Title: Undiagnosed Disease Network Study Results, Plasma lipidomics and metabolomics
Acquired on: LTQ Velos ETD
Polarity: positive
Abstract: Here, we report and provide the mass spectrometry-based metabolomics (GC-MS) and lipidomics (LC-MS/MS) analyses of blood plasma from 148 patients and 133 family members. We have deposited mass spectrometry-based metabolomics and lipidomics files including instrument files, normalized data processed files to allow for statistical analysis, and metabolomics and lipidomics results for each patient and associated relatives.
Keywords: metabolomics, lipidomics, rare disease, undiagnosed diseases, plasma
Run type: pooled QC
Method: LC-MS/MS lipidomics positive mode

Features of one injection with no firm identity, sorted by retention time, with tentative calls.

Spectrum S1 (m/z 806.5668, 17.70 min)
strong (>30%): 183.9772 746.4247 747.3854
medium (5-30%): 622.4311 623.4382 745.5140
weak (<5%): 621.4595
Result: Ion formula probably C46H81NO8P+. This scan alone may not settle the call. Some main peaks are unassigned, so the spectrum may be mixed.

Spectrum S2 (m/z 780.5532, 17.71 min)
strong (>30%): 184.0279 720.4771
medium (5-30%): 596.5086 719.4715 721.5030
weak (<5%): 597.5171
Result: Likely formula C44H78NO8P ([M+H]+, ion C44H79NO8P+). Likely class: Glycerophospholipids. This scan alone may not settle the call. (p = 0.81).
Peaks: 184.0279 = C8H9O3P+• | 721.5030 = C41H72NO7P+•

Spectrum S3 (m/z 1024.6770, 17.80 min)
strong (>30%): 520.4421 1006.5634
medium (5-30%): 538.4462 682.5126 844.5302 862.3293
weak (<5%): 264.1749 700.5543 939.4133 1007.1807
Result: Ion formula probably C52H98NO18+. This scan alone may not settle the call. Some main peaks are unassigned, so the spectrum may be mixed.

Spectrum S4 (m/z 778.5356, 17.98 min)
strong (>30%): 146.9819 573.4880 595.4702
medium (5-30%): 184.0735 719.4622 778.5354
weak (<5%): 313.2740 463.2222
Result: Ion formula probably C42H78NNaO8P+. Likely class: Glycerophospholipids. (p = 0.51).
Peaks: 146.9819 = C2H5NaO4P+ | 463.2222 = C23H37NaO6P+ | 719.4622 = C39H69NaO8P+ (C3H9N lost) | 778.5354 = C42H78NNaO8P+ precursor

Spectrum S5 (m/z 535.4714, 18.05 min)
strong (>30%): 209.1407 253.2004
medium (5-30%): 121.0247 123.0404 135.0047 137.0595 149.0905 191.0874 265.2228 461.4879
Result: Ion formula C34H63O4+; adduct and structure open. This scan alone may not settle the call. Some main peaks are unassigned, so the spectrum may be mixed.

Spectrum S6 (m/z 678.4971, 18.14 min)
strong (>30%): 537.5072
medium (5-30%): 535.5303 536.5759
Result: Reads as inorganic or metal-containing ion. This scan alone may not settle the call. (p = 0.78)

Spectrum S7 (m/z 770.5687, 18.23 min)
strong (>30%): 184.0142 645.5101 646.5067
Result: Ion formula probably C43H81NO8P+. (p = 0.73)

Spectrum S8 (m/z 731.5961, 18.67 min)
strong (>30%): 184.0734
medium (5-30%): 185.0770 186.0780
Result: Ion formula probably C41H82N2O6P+. The selected precursor is its M+2 isotope peak. (p = 0.52)

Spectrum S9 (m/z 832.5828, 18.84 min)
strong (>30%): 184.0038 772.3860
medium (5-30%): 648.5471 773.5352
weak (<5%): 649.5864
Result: A weak lead: PC 40:7, C48H82NO8P, [M+H]+. (p = 0.59).
Peaks: 648.5471 = C40H75NO3P+ (C8H8O5 lost) | 773.5352 = C45H76NO7P+•

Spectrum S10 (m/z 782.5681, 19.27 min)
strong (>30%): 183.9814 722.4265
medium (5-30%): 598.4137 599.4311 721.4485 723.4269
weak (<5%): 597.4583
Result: Ion formula probably C44H81NO8P+. This scan alone may not settle the call. Some main peaks are unassigned, so the spectrum may be mixed.

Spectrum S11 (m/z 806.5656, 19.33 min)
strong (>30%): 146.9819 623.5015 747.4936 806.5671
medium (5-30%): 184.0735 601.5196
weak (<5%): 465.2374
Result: Likely the lipid PC 36:3 (C44H82NO8P, [M+Na]+). (p = 0.84).
Peaks: 146.9819 = C2H5NaO4P+ | 601.5196 = C39H69O4+ | 747.4936 = C41H73NaO8P+ (C3H9N lost) | 806.5671 = C44H82NNaO8P+ precursor

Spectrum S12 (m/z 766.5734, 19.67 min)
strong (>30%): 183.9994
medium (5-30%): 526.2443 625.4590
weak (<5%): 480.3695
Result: Ion formula probably C44H81NO7P+.

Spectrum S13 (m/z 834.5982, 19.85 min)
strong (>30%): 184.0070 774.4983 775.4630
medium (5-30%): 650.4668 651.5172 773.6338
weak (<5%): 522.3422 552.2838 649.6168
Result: Ion formula probably C46H86NNaO8P+. This ion alone may not settle the call. Some main peaks are unassigned, so the spectrum may be mixed.

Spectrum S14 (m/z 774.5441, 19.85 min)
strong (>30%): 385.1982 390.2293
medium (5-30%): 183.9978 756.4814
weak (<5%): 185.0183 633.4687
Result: Ion formula C45H77NO7P+; adduct and structure open. This scan alone may not settle the call.

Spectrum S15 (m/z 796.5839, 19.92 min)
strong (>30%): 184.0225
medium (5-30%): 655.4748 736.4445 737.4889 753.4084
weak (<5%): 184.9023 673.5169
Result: Ion formula probably C45H83NO8P+. This scan alone may not settle the call.

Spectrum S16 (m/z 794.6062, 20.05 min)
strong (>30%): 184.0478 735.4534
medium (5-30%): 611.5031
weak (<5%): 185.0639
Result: Ion formula C46H85NO7P+; adduct and structure open. This scan alone may not settle the call.

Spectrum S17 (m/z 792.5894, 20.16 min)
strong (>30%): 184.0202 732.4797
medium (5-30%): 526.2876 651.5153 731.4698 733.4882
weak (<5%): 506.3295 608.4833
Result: Ion formula probably C46H83NO7P+. This scan alone may not settle the call. Some main peaks are unassigned, so the spectrum may be mixed.

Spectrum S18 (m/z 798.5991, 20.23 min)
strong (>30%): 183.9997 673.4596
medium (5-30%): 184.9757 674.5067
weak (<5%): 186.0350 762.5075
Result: Ion formula probably C45H85NO8P+.
Peaks: 183.9997 = C3H7NO6P+

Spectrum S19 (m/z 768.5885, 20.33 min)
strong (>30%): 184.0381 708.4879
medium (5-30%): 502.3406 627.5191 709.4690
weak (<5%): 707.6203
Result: Ion formula probably C44H83NO7P+. This scan alone may not settle the call.

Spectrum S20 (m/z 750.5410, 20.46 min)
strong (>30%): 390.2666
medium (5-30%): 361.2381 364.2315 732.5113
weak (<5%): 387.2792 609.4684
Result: Ion formula C43H77NO7P+; adduct and structure open. This scan alone may not settle the call.

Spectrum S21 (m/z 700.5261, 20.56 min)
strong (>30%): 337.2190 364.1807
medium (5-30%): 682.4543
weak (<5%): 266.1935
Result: Likely the lipid PE 34:1 (C39H76NO8P, [M+H-H2O]+). This scan alone may not settle the call. (p = 0.73).
Peaks: 364.1807 = C20H29O4P+•

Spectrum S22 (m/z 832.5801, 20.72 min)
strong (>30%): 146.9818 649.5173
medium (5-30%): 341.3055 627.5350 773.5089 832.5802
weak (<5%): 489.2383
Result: A weak lead: PC 38:4, C46H84NO8P, [M+Na]+. (p = 0.50).
Peaks: 146.9818 = C2H5NaO4P+ | 341.3055 = C21H41O3+ | 489.2383 = C25H39NaO6P+ | 773.5089 = C43H75NaO8P+ (C3H9N lost) | 832.5802 = C46H84NNaO8P+ precursor

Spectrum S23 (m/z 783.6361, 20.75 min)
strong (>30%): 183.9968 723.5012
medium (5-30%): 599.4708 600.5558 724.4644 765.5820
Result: Ion formula probably C45H88N2O6P+. This scan alone may not settle the call. Some main peaks are unassigned, so the spectrum may be mixed.

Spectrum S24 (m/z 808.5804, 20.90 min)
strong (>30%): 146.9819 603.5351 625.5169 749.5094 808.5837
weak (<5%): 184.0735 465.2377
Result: Ion formula probably C44H84NNaO8P+. Likely class: Glycerophospholipids. (p = 0.64).
Peaks: 146.9819 = C2H5NaO4P+ | 749.5094 = C41H75NaO8P+ (C3H9N lost) | 808.5837 = C44H84NNaO8P+ precursor

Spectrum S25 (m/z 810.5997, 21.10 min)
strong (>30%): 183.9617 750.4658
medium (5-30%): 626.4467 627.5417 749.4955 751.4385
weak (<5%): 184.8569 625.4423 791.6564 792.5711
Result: Ion formula probably C46H85NO8P+. Some main peaks are unassigned, so the spectrum may be mixed.

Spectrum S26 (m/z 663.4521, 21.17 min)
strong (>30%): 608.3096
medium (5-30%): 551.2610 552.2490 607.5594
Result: Ion formula C42H64O4P+; adduct and structure open. This scan alone may not settle the call. Some main peaks are unassigned, so the spectrum may be mixed.

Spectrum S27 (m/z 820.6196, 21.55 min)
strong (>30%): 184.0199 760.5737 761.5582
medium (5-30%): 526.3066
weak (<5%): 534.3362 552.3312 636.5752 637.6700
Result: Ion formula probably C48H87NO7P+. This scan alone may not settle the call. Some main peaks are unassigned, so the spectrum may be mixed.

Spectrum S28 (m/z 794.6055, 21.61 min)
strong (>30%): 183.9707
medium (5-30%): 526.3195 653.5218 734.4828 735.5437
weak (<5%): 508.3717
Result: Ion formula probably C46H85NO7P+. This scan alone may not settle the call. Some main peaks are unassigned, so the spectrum may be mixed.

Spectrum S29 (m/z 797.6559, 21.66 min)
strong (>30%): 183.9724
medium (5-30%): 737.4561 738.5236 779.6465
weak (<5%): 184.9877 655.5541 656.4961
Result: Ion formula probably C46H90N2O6P+. This scan alone may not settle the call. Some main peaks are unassigned, so the spectrum may be mixed.

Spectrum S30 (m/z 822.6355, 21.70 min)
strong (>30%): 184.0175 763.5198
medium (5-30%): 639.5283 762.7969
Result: Ion formula probably C48H89NO7P+. This scan alone may not settle the call.

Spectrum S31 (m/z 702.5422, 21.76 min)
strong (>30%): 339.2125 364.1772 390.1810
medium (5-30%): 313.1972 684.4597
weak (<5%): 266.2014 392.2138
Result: Ion formula C39H77NO7P+; adduct and structure open. This scan alone may not settle the call.

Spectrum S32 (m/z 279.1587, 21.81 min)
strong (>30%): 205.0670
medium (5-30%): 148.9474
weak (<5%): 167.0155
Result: Ion formula probably C16H23O4+. Some main peaks are unassigned, so the spectrum may be mixed.

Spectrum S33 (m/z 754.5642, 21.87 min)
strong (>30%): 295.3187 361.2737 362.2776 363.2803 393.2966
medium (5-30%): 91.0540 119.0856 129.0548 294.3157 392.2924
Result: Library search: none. No formula scored well. Fragments with one fitting formula: 129.0548 C6H9O3+, 119.0856 C9H11+, 91.0540 C7H7+. Possible markers: 91.0540 (benzyl or tropylium).

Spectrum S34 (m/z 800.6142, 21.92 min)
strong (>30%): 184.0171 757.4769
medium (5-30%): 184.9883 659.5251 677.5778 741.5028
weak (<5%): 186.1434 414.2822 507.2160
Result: Ion formula probably C45H87NO8P+. This scan alone may not settle the call.
